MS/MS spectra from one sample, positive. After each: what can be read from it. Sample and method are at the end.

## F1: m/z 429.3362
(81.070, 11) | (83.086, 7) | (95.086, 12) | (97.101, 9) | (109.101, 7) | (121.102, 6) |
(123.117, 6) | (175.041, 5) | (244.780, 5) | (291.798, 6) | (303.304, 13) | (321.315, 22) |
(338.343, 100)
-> Low-mass fragments fit 123.117 C9H15+, 109.101 C8H13+, 97.101 C7H13+, 95.086 C7H11+, 81.070 C6H9+. No confident formula. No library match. Retention 693 s.

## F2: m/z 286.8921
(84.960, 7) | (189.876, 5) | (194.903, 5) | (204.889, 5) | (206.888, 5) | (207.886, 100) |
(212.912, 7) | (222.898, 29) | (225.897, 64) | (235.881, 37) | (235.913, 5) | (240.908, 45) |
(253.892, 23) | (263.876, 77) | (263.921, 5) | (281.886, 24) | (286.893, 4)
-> Likely inorganic or metal-containing ion. Retention 789 s.

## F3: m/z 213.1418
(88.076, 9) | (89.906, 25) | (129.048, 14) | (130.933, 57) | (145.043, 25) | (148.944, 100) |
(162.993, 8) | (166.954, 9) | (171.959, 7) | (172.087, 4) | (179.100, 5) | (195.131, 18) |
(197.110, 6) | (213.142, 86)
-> Neutral losses: H2O to 195.131. No confident formula. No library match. Retention 785 s.

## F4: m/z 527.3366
(89.060, 100) | (90.063, 17) | (133.086, 68) | (134.089, 20) | (177.112, 13) | (178.116, 5) |
(233.081, 11) (C13H13O4+) | (275.128, 41) (C16H19O4+) | (317.139, 46) (C18H21O5+) | (327.202, 22) | (328.205, 24) | (335.149, 30) (C18H23O6+)
-> Best ion formula, uncertain: C32H47O6+. Retention 667 s.
Structure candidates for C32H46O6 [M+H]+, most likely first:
  C=C(C)C(CC=C(C)C)CC1(CC=C(C)C)C(=O)C2=C(OC(C)C(C)C2=O)C(C(CCC)CC(=O)O)=C1O: 41%
  Inophylloidic acid, C=C(C)CCC1(CC2CC(C(=C)C)C2(C)C)C(=O)C(C(CCC)CC(=O)O)=C2OC(C)C(C)C(=O)C2=C1O: 9%
  C=C(C)CCC(CC1(CC=C(C)C)C(=O)C(C(CCC)CC(=O)O)=C(O)C2=C1OC(C)C(C)C2=O)C(=C)C: 9%
  something else: 41%

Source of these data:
Source given for the study: environmental samples
Instrument: Q Exactive
Study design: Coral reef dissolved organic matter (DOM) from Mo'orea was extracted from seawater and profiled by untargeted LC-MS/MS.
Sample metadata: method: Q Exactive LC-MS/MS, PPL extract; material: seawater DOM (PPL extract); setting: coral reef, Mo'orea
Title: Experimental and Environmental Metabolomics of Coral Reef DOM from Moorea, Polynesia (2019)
